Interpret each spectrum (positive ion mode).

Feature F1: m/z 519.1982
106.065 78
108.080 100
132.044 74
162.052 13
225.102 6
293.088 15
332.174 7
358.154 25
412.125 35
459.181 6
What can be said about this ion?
Likely formula C29H25F3N4O2 ([M+H]+, ion C29H26F3N4O2+). Class: Benzene and substituted derivatives. Confidence 0.86. RT 9.5 min.
Peak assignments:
m/z 106.065 C7H8N+
m/z 108.080 C7H10N+
m/z 132.044 C8H6NO+
m/z 162.052 C7H7F3N+
m/z 293.088 C15H12F3N2O+
m/z 358.154 C22H20N3O2+

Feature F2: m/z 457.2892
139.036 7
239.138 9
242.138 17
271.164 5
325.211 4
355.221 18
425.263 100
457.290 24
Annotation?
Ion formula probably C23H41N2O7+. Confidence 0.64. RT 9.5 min.
Peak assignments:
m/z 239.138 C12H19N2O3+
m/z 242.138 C12H20NO4+
m/z 271.164 C13H23N2O4+
m/z 325.211 C17H29N2O4+
m/z 355.221 C18H31N2O5+
m/z 425.263 C22H37N2O6+ (CH4O lost)
m/z 457.290 precursor

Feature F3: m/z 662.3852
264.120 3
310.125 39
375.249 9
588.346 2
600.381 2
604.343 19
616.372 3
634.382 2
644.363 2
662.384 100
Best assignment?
Likely formula C34H57NO10 ([M+Na]+, ion C34H57NNaO10+). Confidence 0.74. RT 9.5 min.
Peak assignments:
m/z 264.120 C12H19NNaO4+
m/z 310.125 C13H21NNaO6+
m/z 375.249 C21H36NaO4+
m/z 604.343 C31H51NNaO9+ (C3H6O lost)
m/z 662.384 precursor

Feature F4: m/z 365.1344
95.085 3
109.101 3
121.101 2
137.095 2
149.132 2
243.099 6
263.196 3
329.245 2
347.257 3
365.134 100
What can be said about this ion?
Ion formula probably C20H22NaO5+. RT 9.6 min.

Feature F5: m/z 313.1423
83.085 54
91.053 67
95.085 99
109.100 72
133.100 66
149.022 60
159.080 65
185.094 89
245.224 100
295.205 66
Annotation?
Composition C19H21O4+; not identified further. RT 9.7 min.

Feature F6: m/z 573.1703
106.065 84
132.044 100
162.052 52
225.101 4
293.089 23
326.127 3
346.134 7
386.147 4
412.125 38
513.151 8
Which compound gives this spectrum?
Tentatively O=C(Nc1ccc(Cc2ccc(NC(=O)Nc3ccccc3C(F)(F)F)cc2)cc1)Nc1ccccc1C(F)(F)F (C29H22F6N4O2, [M+H]+). Class: Benzene and substituted derivatives. Confidence 0.56. RT 9.7 min.
Peak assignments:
m/z 106.065 C7H8N+
m/z 132.044 C8H6NO+
m/z 162.052 C7H7F3N+
m/z 293.089 C15H12F3N2O+
m/z 412.125 C22H17F3N3O2+
Chance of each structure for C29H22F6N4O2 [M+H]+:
O=C(Nc1ccc(Cc2ccc(NC(=O)Nc3ccccc3C(F)(F)F)cc2)cc1)Nc1ccccc1C(F)(F)F 56%
O=C(Nc1ccc(Cc2ccc(NC(=O)Nc3cccc(C(F)(F)F)c3)cc2)cc1)Nc1cccc(C(F)(F)F)c1 11%
other 33%

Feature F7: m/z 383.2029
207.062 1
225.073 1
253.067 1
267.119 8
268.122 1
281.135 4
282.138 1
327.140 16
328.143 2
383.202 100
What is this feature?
[M+Na]+ of C18H32O7, probably Tributyl citrate, CCCCOC(=O)CC(O)(CC(=O)OCCCC)C(=O)OCCCC. Confidence 0.87. RT 9.7 min.
Peak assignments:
m/z 207.062 C9H12NaO4+
m/z 267.119 C12H20NaO5+
m/z 281.135 C13H22NaO5+
m/z 327.140 C14H24NaO7+ (C4H8 lost)
m/z 383.202 precursor
Chance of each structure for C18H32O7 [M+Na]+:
Tributyl citrate, CCCCOC(=O)CC(O)(CC(=O)OCCCC)C(=O)OCCCC 87%
tris(2-methylpropyl) 2-hydroxypropane-1,2,3-tricarboxylate, CC(C)COC(=O)CC(O)(CC(=O)OCC(C)C)C(=O)OCC(C)C 6%
other 7%

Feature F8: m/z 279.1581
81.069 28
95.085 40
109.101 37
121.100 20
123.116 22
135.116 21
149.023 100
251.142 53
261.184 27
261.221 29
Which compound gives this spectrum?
Likely formula C16H22O4 ([M+H]+, ion C16H23O4+). Confidence 0.87. RT 9.7 min.
Peak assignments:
m/z 81.069 C6H9+
m/z 95.085 C7H11+
m/z 109.101 C8H13+
m/z 121.100 C9H13+
m/z 123.116 C9H15+
m/z 135.116 C10H15+
m/z 149.023 C8H5O3+
Chance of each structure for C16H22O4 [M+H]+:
Dibutyl phthalate, CCCCOC(=O)c1ccccc1C(=O)OCCCC 46%
Diisobutyl phthalate, CC(C)COC(=O)c1ccccc1C(=O)OCC(C)C 7%
MEHP, CCCCC(CC)COC(=O)c1ccccc1C(=O)O 4%
other 43%

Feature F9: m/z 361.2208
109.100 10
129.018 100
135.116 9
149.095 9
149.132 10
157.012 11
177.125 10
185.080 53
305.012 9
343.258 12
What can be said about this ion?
Likely Tributyl citrate, CCCCOC(=O)CC(O)(CC(=O)OCCCC)C(=O)OCCCC or a close isomer (C18H32O7, [M+H]+). Class: Carboxylic acids and derivatives. Confidence 0.78. RT 9.7 min.
Peak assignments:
m/z 109.100 C8H13+
m/z 129.018 C5H5O4+
m/z 135.116 C10H15+
m/z 149.095 C10H13O+
m/z 149.132 C11H17+
m/z 157.012 C6H5O5+
m/z 185.080 C9H13O4+
Chance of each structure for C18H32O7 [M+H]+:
Tributyl citrate, CCCCOC(=O)CC(O)(CC(=O)OCCCC)C(=O)OCCCC 43%
tris(2-methylpropyl) 2-hydroxypropane-1,2,3-tricarboxylate, CC(C)COC(=O)CC(O)(CC(=O)OCC(C)C)C(=O)OCC(C)C 11%
5-hexoxy-3-hexoxycarbonyl-3-hydroxy-5-oxopentanoic acid, CCCCCCOC(=O)CC(O)(CC(=O)O)C(=O)OCCCCCC 7%
CCCCCCOC(=O)CC(O)(CC(=O)OCCCCCC)C(=O)O 6%
tributyl 1-hydroxypropane-1,2,3-tricarboxylate, CCCCOC(=O)CC(C(=O)OCCCC)C(O)C(=O)OCCCC 5%
other 28%

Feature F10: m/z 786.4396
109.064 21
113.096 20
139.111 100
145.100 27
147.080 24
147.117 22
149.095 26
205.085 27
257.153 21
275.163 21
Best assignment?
Ion formula probably C43H64NO12+. Confidence 0.51. RT 9.8 min.
Peak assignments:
m/z 109.064 C7H9O+
m/z 113.096 C7H13O+
m/z 139.111 C9H15O+
m/z 145.100 C11H13+
m/z 147.080 C10H11O+
m/z 147.117 C11H15+
m/z 149.095 C10H13O+
m/z 205.085 C12H13O3+
m/z 275.163 C17H23O3+
Chance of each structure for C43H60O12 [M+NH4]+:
goniodomin A, C=C1CC(O)C2OC1C(=O)OC(C1(O)OCCC(C)C1C)C=CCC(O)C(O)C(=C)C1CCC(O1)C1C=CCC(O1)C1CCC(=C)C3(CC(C)C(=C)C2O3)O1 26%
C=C1CC2OC3(C1)CC(C)C(=C)C(O3)C1CC(C(=C)OC1O)C(=O)OC(C1(O)OCCC(C)C1C)C=CCC(O)C(O)C(=C)C1CCC(O1)C1C=CCC2O1 3%
other 71%

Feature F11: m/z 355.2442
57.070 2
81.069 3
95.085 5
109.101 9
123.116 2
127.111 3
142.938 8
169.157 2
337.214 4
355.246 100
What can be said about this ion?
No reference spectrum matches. Formula: undetermined. By mass alone: 169.157 C11H21O+, 127.111 C8H15O+, 123.116 C9H15+, 109.101 C8H13+, 95.085 C7H11+, 81.069 C6H9+. RT 9.8 min.

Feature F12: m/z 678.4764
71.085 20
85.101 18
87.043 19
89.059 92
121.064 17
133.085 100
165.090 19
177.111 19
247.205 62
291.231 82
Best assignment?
Tentatively CCCCCCCCCc1ccc(OCCOCCOCCOCCOCCOCCOCCOCCOCCOCCO)cc1 or a related isomer (C35H64O11, [M+NH4]+). Class: Phenol ethers. Confidence 0.52. RT 9.9 min.
Peak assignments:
m/z 71.085 C5H11+
m/z 85.101 C6H13+
m/z 87.043 C4H7O2+
m/z 89.059 C4H9O2+
m/z 121.064 C8H9O+
m/z 133.085 C6H13O3+
m/z 165.090 C10H13O2+
m/z 177.111 C8H17O4+
m/z 247.205 C17H27O+
m/z 291.231 C19H31O2+
Chance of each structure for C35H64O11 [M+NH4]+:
CCCCCCCCCc1ccc(OCCOCCOCCOCCOCCOCCOCCOCCOCCOCCO)cc1 18%
CCCCCCC(C)(C)c1ccc(OCCOCCOCCOCCOCCOCCOCCOCCOCCOCCO)cc1 14%
CC(C)CC(C)CC(C)c1ccc(OCCOCCOCCOCCOCCOCCOCCOCCOCCOCCO)cc1 6%
other 62%

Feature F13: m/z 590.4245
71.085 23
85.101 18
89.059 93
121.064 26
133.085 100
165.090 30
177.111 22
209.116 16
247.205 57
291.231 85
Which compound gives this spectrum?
Tentatively CCCCCCCCCc1ccc(OCCOCCOCCOCCOCCOCCOCCOCCO)cc1 or a related isomer (C31H56O9, [M+NH4]+). Class: Phenol ethers. Confidence 0.52. RT 9.9 min.
Peak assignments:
m/z 71.085 C5H11+
m/z 85.101 C6H13+
m/z 121.064 C8H9O+
m/z 165.090 C10H13O2+
m/z 209.116 C12H17O3+
m/z 247.205 C17H27O+
m/z 291.231 C19H31O2+
Chance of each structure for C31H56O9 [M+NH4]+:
CCCCCCCCCc1ccc(OCCOCCOCCOCCOCCOCCOCCOCCO)cc1 30%
CCCCCCC(C)(C)c1ccc(OCCOCCOCCOCCOCCOCCOCCOCCO)cc1 20%
other 50%

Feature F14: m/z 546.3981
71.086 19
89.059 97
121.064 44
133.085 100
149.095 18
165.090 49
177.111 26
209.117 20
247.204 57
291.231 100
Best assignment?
Tentatively CCCCCCCCCc1ccc(OCCOCCOCCOCCOCCOCCOCCO)cc1 or a related isomer (C29H52O8, [M+NH4]+). Class: Benzene and substituted derivatives. Confidence 0.52. RT 9.9 min.
Peak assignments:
m/z 71.086 C5H11+
m/z 121.064 C8H9O+
m/z 149.095 C10H13O+
m/z 165.090 C10H13O2+
m/z 209.117 C12H17O3+
m/z 247.204 C17H27O+
m/z 291.231 C19H31O2+
Chance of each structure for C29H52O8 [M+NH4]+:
CCCCCCCCCc1ccc(OCCOCCOCCOCCOCCOCCOCCO)cc1 22%
CCCCCCC(C)(C)c1ccc(OCCOCCOCCOCCOCCOCCOCCO)cc1 18%
other 60%

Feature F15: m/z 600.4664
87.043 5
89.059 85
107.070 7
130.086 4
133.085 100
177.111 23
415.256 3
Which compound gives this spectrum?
Likely Polidocanol, CCCCCCCCCCCCOCCOCCOCCOCCOCCOCCOCCOCCOCCO or a close isomer (C30H62O10, [M+NH4]+). Confidence 0.86. RT 10.0 min.
Peak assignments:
m/z 87.043 C4H7O2+
m/z 89.059 C4H9O2+
m/z 107.070 C4H11O3+
m/z 133.085 C6H13O3+
m/z 177.111 C8H17O4+
Chance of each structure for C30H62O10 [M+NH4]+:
Polidocanol, CCCCCCCCCCCCOCCOCCOCCOCCOCCOCCOCCOCCOCCO 86%
other 14%

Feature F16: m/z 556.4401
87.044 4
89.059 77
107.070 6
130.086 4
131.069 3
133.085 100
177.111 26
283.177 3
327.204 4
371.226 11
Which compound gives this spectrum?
Tentatively Octaethylene glycol monododecyl ether, CCCCCCCCCCCCOCCOCCOCCOCCOCCOCCOCCOCCO or a related isomer (C28H58O9, [M+NH4]+). Class: Organooxygen compounds. Confidence 0.70. RT 10.0 min.
Peak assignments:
m/z 87.044 C4H7O2+
m/z 89.059 C4H9O2+
m/z 107.070 C4H11O3+
m/z 133.085 C6H13O3+
m/z 177.111 C8H17O4+
m/z 371.226 C16H35O9+
Chance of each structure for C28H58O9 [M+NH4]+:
Octaethylene glycol monododecyl ether, CCCCCCCCCCCCOCCOCCOCCOCCOCCOCCOCCOCCO 70%
other 30%

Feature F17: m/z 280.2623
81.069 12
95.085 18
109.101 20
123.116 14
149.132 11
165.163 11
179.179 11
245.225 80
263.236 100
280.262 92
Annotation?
Probably FA 18:2 amide, C18H33NO, as [M+H]+. Confidence 0.70. RT 10.2 min.
Peak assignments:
m/z 81.069 C6H9+
m/z 95.085 C7H11+
m/z 109.101 C8H13+
m/z 123.116 C9H15+
m/z 149.132 C11H17+
m/z 165.163 C12H21+
m/z 179.179 C13H23+
m/z 245.225 C18H29+ (H2O + NH3 lost)
m/z 263.236 C18H31O+ (NH3 lost)
m/z 280.262 precursor

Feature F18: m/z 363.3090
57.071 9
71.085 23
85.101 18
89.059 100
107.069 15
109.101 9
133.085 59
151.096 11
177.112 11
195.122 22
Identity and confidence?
Tentatively 3,6,9,12-Tetraoxatetracosan-1-ol, CCCCCCCCCCCCOCCOCCOCCOCCO or a related isomer (C20H42O5, [M+H]+). Class: Organooxygen compounds. Confidence 0.63. RT 10.2 min.
Peak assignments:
m/z 57.071 C4H9+
m/z 71.085 C5H11+
m/z 85.101 C6H13+
m/z 107.069 C4H11O3+
m/z 109.101 C8H13+
m/z 151.096 C6H15O4+
m/z 195.122 C8H19O5+
Chance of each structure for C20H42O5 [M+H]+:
3,6,9,12-Tetraoxatetracosan-1-ol, CCCCCCCCCCCCOCCOCCOCCOCCO 63%
other 37%

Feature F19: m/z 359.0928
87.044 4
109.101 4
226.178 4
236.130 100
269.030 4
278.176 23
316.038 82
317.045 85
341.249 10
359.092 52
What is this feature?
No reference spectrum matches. Formula candidates: C11H23N2O7S2+ (70% of fragment height). Losses from the precursor: C3H6 to 317.045. RT 10.2 min.

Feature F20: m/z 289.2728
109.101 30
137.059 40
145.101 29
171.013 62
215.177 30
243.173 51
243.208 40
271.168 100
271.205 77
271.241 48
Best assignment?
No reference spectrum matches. Formula: undetermined. RT 10.2 min.

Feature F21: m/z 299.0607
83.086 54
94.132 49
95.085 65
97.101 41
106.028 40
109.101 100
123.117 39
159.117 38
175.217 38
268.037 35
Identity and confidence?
Ion formula probably C9H15O11+. Possibly formed in the source. RT 10.2 min.

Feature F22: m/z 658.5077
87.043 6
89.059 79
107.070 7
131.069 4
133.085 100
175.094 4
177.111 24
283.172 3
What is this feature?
Likely formula C33H68O11 ([M+NH4]+, ion C33H72NO11+). Class: Organooxygen compounds. Confidence 0.76. RT 10.3 min.
Peak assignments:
m/z 87.043 C4H7O2+
m/z 89.059 C4H9O2+
m/z 107.070 C4H11O3+
m/z 133.085 C6H13O3+
m/z 177.111 C8H17O4+
Chance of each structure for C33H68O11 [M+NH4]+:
C13-Alcohol-10-ethoxylate, CCCCCCCCCCCCCOCCOCCOCCOCCOCCOCCOCCOCCOCCOCCO 23%
CCCCCCCCCCCC(C)OCCOCCOCCOCCOCCOCCOCCOCCOCCOCCO 20%
CC(C)CCCCCCCCCCOCCOCCOCCOCCOCCOCCOCCOCCOCCOCCO 5%
other 52%

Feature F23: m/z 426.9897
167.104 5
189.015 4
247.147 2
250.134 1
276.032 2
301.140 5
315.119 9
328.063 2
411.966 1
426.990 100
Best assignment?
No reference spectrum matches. Formula: undetermined. RT 10.4 min.

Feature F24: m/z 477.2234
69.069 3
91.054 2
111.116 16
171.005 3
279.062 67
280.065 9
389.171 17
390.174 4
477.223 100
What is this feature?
Tentatively CC(C)C(=O)OCC(C)(C)C(OC(=O)c1ccccc1C(=O)OCc1ccccc1)C(C)C or a related isomer (C27H34O6, [M+Na]+). Class: Benzene and substituted derivatives. Confidence 0.56. RT 10.4 min.
Peak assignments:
m/z 69.069 C5H9+
m/z 111.116 C8H15+
m/z 279.062 C15H12NaO4+
m/z 389.171 C23H26NaO4+ (C4H8O2 lost)
m/z 477.223 precursor
Chance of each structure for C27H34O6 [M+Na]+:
CC(C)C(=O)OCC(C)(C)C(OC(=O)c1ccccc1C(=O)OCc1ccccc1)C(C)C 56%
CCCC(=O)OCC(C)(C)C(OC(=O)c1ccccc1C(=O)OCc1ccccc1)C(C)C 8%
CC(C)C(=O)OC(C(C)C)C(C)(C)COC(=O)c1ccccc1C(=O)OCc1ccccc1 (in silico) 3%
other 33%

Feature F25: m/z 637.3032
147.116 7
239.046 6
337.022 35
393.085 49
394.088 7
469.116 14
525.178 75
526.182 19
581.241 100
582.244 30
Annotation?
Ion formula probably C33H51O8P2+. Confidence 0.58. RT 10.5 min.
Peak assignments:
m/z 147.116 C11H15+
m/z 239.046 C11H12O4P+
m/z 337.022 C11H15O8P2+
m/z 393.085 C15H23O8P2+
m/z 469.116 C21H27O8P2+
m/z 525.178 C25H35O8P2+
m/z 581.241 C29H43O8P2+ (C4H8 lost)
Chance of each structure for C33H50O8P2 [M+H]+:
CC(C)(C)c1ccc(OP2(=O)OCC3(CO2)COP(=O)(Oc2ccc(C(C)(C)C)cc2C(C)(C)C)OC3)c(C(C)(C)C)c1 47%
other 53%

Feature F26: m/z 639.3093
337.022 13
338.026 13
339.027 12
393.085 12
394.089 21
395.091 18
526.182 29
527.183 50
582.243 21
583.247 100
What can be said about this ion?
Ion formula probably C33H51O8P2+. What was isolated is the M+2 isotope of that ion. RT 10.5 min.

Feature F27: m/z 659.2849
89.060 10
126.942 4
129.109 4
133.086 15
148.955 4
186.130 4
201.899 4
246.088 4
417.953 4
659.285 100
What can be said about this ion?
Ion formula probably C33H50NaO8P2+. Another ion of the same compound would help confirm this. RT 10.5 min.

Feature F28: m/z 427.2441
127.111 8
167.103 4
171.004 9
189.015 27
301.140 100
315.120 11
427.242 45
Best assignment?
Likely formula C24H36O5 ([M+Na]+, ion C24H36NaO5+). Class: Benzene and substituted derivatives. Confidence 0.86. RT 10.5 min.
Peak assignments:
m/z 127.111 C8H15O+
m/z 167.103 C8H16NaO2+
m/z 189.015 C8H6NaO4+
m/z 301.140 C16H22NaO4+
m/z 315.120 C16H20NaO5+
m/z 427.242 precursor
Chance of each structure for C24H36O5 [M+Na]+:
2-O-octanoyl 1-O-octyl benzene-1,2-dicarboxylate, CCCCCCCCOC(=O)c1ccccc1C(=O)OC(=O)CCCCCCC 11%
CCCCC(CC)COC(=O)c1ccccc1C(=O)OCC(CC)CCC(C)=O (in silico) 6%
other 83%

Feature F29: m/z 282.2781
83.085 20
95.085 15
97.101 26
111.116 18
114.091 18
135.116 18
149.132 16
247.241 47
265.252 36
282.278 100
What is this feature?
A weak lead: FA 18:1 amide, C18H35NO, [M+H]+. Confidence 0.51. RT 10.6 min.
Peak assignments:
m/z 83.085 C6H11+
m/z 95.085 C7H11+
m/z 97.101 C7H13+
m/z 111.116 C8H15+
m/z 114.091 C6H12NO+
m/z 135.116 C10H15+
m/z 149.132 C11H17+
m/z 247.241 C18H31+ (H2O + NH3 lost)
m/z 265.252 C18H33O+ (NH3 lost)
m/z 282.278 precursor

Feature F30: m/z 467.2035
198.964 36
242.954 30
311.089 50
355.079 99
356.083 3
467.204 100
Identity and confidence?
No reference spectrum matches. Formula candidates: C19H35N2O9S+ (89% of fragment height). RT 10.6 min.

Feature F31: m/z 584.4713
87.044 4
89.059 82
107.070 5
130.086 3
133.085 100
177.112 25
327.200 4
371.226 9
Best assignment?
Tentatively CCCCCCCCCCCCCCOCCOCCOCCOCCOCCOCCOCCOCCO or a related isomer (C30H62O9, [M+NH4]+). Confidence 0.60. RT 10.6 min.
Peak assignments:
m/z 89.059 C4H9O2+
m/z 107.070 C4H11O3+
m/z 133.085 C6H13O3+
m/z 177.112 C8H17O4+
m/z 371.226 C16H35O9+
Chance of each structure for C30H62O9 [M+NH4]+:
CCCCCCCCCCCCCCOCCOCCOCCOCCOCCOCCOCCOCCO 60%
other 40%

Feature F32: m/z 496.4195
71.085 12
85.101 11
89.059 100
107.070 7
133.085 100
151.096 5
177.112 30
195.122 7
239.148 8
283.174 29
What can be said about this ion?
Likely formula C26H54O7 ([M+NH4]+, ion C26H58NO7+). Confidence 0.89. RT 10.7 min.
Peak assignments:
m/z 71.085 C5H11+
m/z 85.101 C6H13+
m/z 107.070 C4H11O3+
m/z 151.096 C6H15O4+
m/z 195.122 C8H19O5+
m/z 239.148 C10H23O6+
m/z 283.174 C12H27O7+
Chance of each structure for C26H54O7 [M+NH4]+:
3,6,9,12,15,18-Hexaoxadotriacontan-1-ol, CCCCCCCCCCCCCCOCCOCCOCCOCCOCCOCCO 30%
CCCCCCCCCCCCC(C)OCCOCCOCCOCCOCCOCCO (in silico) 7%
other 63%

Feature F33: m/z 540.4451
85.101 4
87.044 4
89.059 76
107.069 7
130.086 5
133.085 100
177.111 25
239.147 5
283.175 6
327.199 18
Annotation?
Tentatively CCCCCCCCCCCCCCOCCOCCOCCOCCOCCOCCOCCO or a related isomer (C28H58O8, [M+NH4]+). Class: Organooxygen compounds. Confidence 0.58. RT 10.7 min.
Peak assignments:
m/z 107.069 C4H11O3+
m/z 239.147 C10H23O6+
m/z 327.199 C14H31O8+
Chance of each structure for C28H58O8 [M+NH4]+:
CCCCCCCCCCCCCCOCCOCCOCCOCCOCCOCCOCCO 58%
other 42%

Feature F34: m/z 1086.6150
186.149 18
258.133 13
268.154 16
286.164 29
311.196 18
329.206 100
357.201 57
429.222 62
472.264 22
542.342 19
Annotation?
Likely formula C51H84N6O18 ([M+NH4]+, ion C51H88N7O18+). Confidence 0.72. RT 10.7 min.
Peak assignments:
m/z 186.149 C10H20NO2+

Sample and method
Source given for the study: environmental samples
Mass spectrometer: LTQ Orbitrap Elite
Sample metadata: material: sea spray aerosol on filter
Data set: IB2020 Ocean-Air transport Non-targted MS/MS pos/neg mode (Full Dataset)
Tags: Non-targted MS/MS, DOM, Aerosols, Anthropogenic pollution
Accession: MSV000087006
